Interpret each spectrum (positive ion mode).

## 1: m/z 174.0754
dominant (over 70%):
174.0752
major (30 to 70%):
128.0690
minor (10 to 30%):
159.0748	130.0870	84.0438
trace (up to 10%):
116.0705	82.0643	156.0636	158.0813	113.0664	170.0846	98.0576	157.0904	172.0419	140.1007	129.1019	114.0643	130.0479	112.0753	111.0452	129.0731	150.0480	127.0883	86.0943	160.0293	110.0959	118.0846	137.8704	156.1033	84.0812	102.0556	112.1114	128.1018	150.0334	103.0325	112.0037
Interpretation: Ion C7H12NO4+, likely [M+H]+ of C7H11NO4; structure open. Eluted at 0.4 min.

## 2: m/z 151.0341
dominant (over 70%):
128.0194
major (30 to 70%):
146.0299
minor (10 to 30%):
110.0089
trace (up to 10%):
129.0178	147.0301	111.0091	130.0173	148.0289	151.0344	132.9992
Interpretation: Reads as magnesium adduct ion (MgC5H7N2O2+). Eluted at 0.3 min.

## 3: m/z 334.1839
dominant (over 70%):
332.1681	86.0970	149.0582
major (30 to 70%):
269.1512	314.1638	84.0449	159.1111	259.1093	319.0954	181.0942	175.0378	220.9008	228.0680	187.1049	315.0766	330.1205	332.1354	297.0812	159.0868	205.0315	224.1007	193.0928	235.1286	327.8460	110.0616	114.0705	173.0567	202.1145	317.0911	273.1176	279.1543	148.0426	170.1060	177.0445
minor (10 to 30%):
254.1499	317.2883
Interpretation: Tentative composition C15H28NO7+. The call may need more than this one scan. Much of the strong signal is not assigned to this ion. Eluted at 2.5 min.

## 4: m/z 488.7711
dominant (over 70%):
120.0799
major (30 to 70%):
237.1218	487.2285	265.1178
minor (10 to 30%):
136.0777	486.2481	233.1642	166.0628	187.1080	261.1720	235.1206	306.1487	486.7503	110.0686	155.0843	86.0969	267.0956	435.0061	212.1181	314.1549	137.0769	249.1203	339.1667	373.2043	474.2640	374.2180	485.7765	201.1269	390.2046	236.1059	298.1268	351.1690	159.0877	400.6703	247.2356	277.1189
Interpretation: Fragments with one fitting formula: 155.0843 C12H11+, 120.0799 C8H10N+, 86.0969 C5H12N+. Often a marker: 120.0799 (phenylalanine immonium), 86.0969 (leucine or isoleucine immonium); isomers are possible. Eluted at 2.6 min.

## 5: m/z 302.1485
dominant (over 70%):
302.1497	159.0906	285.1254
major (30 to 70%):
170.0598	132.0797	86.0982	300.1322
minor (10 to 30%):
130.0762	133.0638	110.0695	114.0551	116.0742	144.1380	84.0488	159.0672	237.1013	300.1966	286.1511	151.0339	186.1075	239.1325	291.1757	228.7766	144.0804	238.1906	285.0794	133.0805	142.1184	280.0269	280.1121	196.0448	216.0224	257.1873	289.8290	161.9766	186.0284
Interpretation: Likely trp-pro, NC(Cc1c[nH]c2ccccc12)C(=O)N1CCCC1C(=O)O or a close isomer (C16H19N3O3, [M+H]+). Eluted at 2.2 min.

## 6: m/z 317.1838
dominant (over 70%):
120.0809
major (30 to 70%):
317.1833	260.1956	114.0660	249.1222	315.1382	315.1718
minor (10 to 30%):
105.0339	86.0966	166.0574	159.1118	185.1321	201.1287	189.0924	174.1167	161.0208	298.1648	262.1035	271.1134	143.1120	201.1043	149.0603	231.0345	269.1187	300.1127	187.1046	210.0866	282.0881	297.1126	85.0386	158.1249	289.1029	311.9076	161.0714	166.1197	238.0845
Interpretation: Fragments with one fitting formula: 120.0809 C8H10N+, 86.0966 C5H12N+, 85.0386 C3H5N2O+. Often a marker: 120.0809 (phenylalanine immonium), 86.0966 (leucine or isoleucine immonium); isomers are possible. Eluted at 2.0 min.

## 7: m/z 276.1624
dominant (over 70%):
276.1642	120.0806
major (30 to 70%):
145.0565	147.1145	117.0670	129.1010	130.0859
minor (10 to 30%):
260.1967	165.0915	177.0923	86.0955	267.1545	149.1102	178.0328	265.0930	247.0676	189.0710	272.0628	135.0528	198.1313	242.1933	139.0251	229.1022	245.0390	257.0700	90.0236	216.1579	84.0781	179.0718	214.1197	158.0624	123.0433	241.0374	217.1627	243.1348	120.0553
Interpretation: Fragments with one fitting formula: 130.0859 C6H12NO2+, 86.0955 C5H12N+. Often a marker: 86.0955 (leucine or isoleucine immonium); isomers are possible. Eluted at 2.0 min.

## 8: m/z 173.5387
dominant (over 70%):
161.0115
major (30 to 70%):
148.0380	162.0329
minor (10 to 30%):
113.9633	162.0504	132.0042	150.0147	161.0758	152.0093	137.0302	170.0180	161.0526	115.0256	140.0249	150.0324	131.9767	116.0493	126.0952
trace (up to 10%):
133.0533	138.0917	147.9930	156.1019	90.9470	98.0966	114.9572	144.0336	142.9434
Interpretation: Not annotated. Eluted at 1.9 min.

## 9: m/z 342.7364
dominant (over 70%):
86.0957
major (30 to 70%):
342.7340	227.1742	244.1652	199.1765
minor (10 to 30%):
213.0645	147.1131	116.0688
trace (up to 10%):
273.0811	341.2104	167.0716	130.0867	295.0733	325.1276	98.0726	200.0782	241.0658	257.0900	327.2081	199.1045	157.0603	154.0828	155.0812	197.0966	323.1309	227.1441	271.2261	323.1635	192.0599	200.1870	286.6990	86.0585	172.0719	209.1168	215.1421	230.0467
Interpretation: Fragments with one fitting formula: 86.0957 C5H12N+. Often a marker: 86.0957 (leucine or isoleucine immonium); isomers are possible. Eluted at 2.2 min.

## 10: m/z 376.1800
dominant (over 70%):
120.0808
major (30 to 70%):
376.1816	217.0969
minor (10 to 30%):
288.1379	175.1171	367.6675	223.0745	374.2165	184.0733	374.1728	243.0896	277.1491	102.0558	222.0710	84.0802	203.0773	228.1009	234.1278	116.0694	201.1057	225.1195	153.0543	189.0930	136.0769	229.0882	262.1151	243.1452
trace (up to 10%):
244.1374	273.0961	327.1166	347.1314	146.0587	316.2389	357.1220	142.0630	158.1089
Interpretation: Fragments with one fitting formula: 153.0543 C8H9O3+, 120.0808 C8H10N+, 116.0694 C5H10NO2+, 84.0802 C5H10N+. Often a marker: 120.0808 (phenylalanine immonium); isomers are possible. Eluted at 2.2 min.

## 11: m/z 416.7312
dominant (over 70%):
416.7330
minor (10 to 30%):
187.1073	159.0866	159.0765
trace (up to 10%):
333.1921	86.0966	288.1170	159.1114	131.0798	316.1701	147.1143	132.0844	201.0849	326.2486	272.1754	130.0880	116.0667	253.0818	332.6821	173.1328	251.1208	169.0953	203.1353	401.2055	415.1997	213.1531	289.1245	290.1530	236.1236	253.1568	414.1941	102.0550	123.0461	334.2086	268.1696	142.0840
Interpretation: Fragments with one fitting formula: 102.0550 C4H8NO2+, 86.0966 C5H12N+. Often a marker: 86.0966 (leucine or isoleucine immonium); isomers are possible. Eluted at 2.4 min.

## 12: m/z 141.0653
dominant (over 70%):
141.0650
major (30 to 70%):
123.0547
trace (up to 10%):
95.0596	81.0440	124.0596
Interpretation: [M+H]+ of C6H8N2O2; best candidate, uncertain: imidazole propionate, O=C(O)CCc1c[nH]cn1. Class: Azoles. Eluted at 0.3 min.
Structure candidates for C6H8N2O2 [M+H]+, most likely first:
- imidazole propionate, O=C(O)CCc1c[nH]cn1 0.52
- 2-(1,2-dihydropyrazin-2-yl)acetic acid, O=C(O)CC1C=NC=CN1 0.05
- other 0.43
Assigned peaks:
- 81.0440 C4H5N2+ (loss of C2H4O2)
- 95.0596 C5H7N2+ (loss of CH2O2)
- 123.0547 C6H7N2O+ (loss of H2O)
- 141.0650 C6H9N2O2+ precursor

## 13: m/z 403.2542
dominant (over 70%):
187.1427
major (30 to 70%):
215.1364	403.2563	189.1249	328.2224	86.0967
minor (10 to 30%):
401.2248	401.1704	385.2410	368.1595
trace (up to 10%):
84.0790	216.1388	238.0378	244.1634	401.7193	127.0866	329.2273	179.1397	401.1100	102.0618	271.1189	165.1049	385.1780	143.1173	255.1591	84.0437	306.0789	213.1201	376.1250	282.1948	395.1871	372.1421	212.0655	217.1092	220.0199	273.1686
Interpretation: Tentative composition C18H35N4O6+. Eluted at 2.4 min.
Assigned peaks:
- 84.0437 C4H6NO+
- 86.0967 C5H12N+
- 127.0866 C6H11N2O+
- 143.1173 C7H15N2O+
- 187.1427 C9H19N2O2+
- 189.1249 C11H15N3+•
- 212.0655 C8H10N3O4+
- 244.1634 C11H22N3O3+
- 328.2224 C16H30N3O4+ (loss of C2H5NO2)
- 385.2410 C18H33N4O5+ (loss of H2O)
- 403.2563 C18H35N4O6+ precursor

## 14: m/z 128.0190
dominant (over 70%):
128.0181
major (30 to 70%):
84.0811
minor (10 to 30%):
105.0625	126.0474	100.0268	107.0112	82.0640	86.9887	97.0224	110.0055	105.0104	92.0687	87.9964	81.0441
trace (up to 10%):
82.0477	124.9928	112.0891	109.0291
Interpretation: No annotation. Eluted at 0.3 min.

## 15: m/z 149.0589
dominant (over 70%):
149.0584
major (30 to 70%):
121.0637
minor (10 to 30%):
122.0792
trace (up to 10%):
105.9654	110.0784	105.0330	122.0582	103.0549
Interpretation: Ion C9H9O2+, likely [M+H]+ of C9H8O2; structure open. Eluted at 2.4 min.
Assigned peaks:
- 105.0330 C7H5O+ (loss of C2H4O)
- 121.0637 C8H9O+ (loss of CO)
- 149.0584 C9H9O2+ precursor

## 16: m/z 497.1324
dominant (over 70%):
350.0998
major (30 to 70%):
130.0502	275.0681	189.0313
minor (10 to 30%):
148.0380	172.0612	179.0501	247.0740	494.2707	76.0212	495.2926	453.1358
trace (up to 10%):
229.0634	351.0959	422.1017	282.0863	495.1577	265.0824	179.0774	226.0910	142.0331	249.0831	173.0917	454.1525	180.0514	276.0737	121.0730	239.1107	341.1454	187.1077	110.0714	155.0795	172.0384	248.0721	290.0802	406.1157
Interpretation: Ion C20H25N4O9S+, likely [M+H]+ of C20H24N4O9S; structure open. Class: Carboxylic acids and derivatives. Eluted at 2.3 min.
Assigned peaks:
- 76.0212 C2H6NS+
- 110.0714 C5H8N3+
- 130.0502 C5H8NO3+
- 142.0331 C2H8NO6+
- 148.0380 C8H6NO2+
- 173.0917 C7H13N2O3+
- 179.0501 C8H9N3S+•
- 179.0774 C4H11N4O4+
- 187.1077 C8H15N2O3+
- 226.0910 C7H16NO7+
- 239.1107 C9H19O7+
- 282.0863 C15H12N3O3+
- 350.0998 C12H20N3O7S+

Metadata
Organism: Mus musculus
Instrument: maXis
Preparation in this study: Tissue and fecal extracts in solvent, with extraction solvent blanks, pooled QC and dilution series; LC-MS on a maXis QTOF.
Material: feces
Treatment: control with PIC
Title: CalTech murine model autism study
